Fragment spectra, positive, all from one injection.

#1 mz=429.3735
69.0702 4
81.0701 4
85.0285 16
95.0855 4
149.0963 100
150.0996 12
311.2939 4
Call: C29H49O2+; most likely C29H48O2 as [M+H]+. No structure assigned. Elutes at 5.4 min.
Peaks: 149.0963 C10H13O+; 85.0285 C4H5O2+
Ranked candidates for C29H48O2 [M+H]+: CC(=CCCC(C)CCCC1(C)CCc2c(C)c(O)c(C)c(C)c2O1)CCCC(C)C (0.10); Cc1cc(C)c2c(c1C)OC(C)(CCCC(C)CCCC(C)CCCC1(C)CO1)CC2 (in silico) (0.03); not listed (0.87)

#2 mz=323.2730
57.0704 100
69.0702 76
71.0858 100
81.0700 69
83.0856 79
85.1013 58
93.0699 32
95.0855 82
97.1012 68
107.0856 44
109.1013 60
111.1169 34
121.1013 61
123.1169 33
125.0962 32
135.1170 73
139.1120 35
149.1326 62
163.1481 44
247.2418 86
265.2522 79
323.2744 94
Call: Composition C24H35+; not identified further. This scan alone may not settle the call. Elutes at 5.4 min.
Peaks: 323.2744 precursor; 247.2418 C18H31+ (C6H4 lost); 163.1481 C12H19+; 149.1326 C11H17+; 135.1170 C10H15+; 123.1169 C9H15+; 121.1013 C9H13+; 111.1169 C8H15+; 109.1013 C8H13+; 107.0856 C8H11+; 97.1012 C7H13+; 95.0855 C7H11+; 93.0699 C7H9+; 85.1013 C6H13+; 83.0856 C6H11+; 81.0700 C6H9+; 71.0858 C5H11+; 69.0702 C5H9+; 57.0704 C4H9+

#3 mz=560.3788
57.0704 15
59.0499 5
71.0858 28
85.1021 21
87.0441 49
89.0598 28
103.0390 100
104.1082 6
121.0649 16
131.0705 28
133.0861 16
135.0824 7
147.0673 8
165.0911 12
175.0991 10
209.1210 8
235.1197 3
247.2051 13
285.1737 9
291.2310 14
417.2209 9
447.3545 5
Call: Tentatively CCCCCCCCCc1ccc(OCCOCCOCCOCCOCCOCCOCC(=O)O)cc1 or a related isomer (C29H50O9, [M+NH4]+). Elutes at 5.4 min.
Peaks: 291.2310 C19H31O2+; 247.2051 C17H27O+; 165.0911 C10H13O2+; 133.0861 C6H13O3+; 131.0705 C6H11O3+; 121.0649 C8H9O+; 103.0390 C4H7O3+; 89.0598 C4H9O2+; 87.0441 C4H7O2+; 85.1021 C6H13+; 71.0858 C5H11+; 59.0499 C3H7O+; 57.0704 C4H9+
Ranked candidates for C29H50O9 [M+NH4]+: CCCCCCCCCc1ccc(OCCOCCOCCOCCOCCOCCOCC(=O)O)cc1 (0.36); CCC(C)CCC(CC)c1ccc(OCCOCCOCCOCCOCCOCCOCC(=O)O)cc1 (0.08); not listed (0.56)

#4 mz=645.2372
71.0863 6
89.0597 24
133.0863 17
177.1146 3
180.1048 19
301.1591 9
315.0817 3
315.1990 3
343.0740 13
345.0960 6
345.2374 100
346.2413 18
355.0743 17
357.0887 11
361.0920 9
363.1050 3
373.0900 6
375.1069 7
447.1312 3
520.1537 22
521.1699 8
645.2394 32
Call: By mass alone: 89.0597 C4H9O2+, 71.0863 C5H11+. Often a marker: 89.0597 (polyethylene glycol unit); isomers are possible. No formula scored well. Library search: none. Elutes at 5.5 min.

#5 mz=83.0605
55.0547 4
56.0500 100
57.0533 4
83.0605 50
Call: C4H7N2+; most likely C4H6N2 as [M+H]+. No structure assigned. Elutes at 5.5 min.
Peaks: 83.0605 precursor; 56.0500 C3H6N+ (HCN lost)
Ranked candidates for C4H6N2 [M+H]+: Fomepizole, Cc1cn[nH]c1 (0.15); 4-methylimidazole, Cc1cnc[nH]1 (0.08); 1-Methylimidazole, Cn1ccnc1 (0.08); 2-Methylimidazole, Cc1ncc[nH]1 (0.04); not listed (0.65)

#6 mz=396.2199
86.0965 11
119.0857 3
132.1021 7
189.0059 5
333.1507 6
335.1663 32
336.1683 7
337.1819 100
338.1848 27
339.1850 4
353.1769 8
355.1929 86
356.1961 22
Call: Tentative formulas, best first: C21H34NO4S+ (score 0.74, explains 71%). If right, neutral C21H33NO4S, [M+H]+. Under C21H34NO4S+: main product ions: 355.1929 C19H31O4S+, 353.1769 C19H29O4S+, 337.1819 C19H29O3S+, 335.1663 C19H27O3S+, 333.1507 C19H25O3S+, 132.1021 C6H14NO2+, 86.0965 C5H12N+. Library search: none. Elutes at 5.5 min.

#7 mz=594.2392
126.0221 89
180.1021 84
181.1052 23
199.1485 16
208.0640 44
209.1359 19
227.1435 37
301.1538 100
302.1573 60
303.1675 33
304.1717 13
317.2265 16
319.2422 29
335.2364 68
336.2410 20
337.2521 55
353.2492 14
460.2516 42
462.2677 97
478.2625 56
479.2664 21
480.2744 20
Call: Tentative composition C26H44NO10S2+. Elutes at 5.5 min.
Peaks: 460.2516 C22H38NO9+; 337.2521 C24H33O+; 335.2364 C24H31O+; 319.2422 C24H31+; 317.2265 C24H29+; 302.1573 C18H24NOS+; 227.1435 C16H19O+; 209.1359 C13H21S+; 208.0640 C7H14NO4S+; 199.1485 C15H19+; 180.1021 C10H14NO2+; 126.0221 C2H8NO3S+

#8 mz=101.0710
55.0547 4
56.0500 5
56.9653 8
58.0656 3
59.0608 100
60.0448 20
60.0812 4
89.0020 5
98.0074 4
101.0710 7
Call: C4H9N2O+; most likely C4H8N2O as [M+H]+. No structure assigned. Elutes at 5.5 min.
Peaks: 101.0710 precursor; 60.0448 C2H6NO+ (C2H3N lost); 59.0608 C2H7N2+ (C2H2O lost); 56.0500 C3H6N+ (CH3NO lost)
Ranked candidates for C4H8N2O [M+H]+: N-(1-aminoethenyl)acetamide, C=C(N)NC(C)=O (0.19); N-(methyliminomethyl)acetamide, CN=CNC(C)=O (0.07); not listed (0.74)

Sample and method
Sample origin: Mus musculus
Instrument: Q-Exactive
Preparation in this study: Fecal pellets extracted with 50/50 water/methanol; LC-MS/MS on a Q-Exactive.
Cage: 2
Extract: 50/50 water/methanol
Latitude and longitude as deposited: 32.84 N, 117.26 W
Time: collection 8
Treatment: intermittent hypoxia (IHH)
Setting: In chamber
Material: feces
Genotype: LDLR knockout
Medium: high-fat diet
Dose: 8 weeks
Study: Mouse Fecal Metabolites
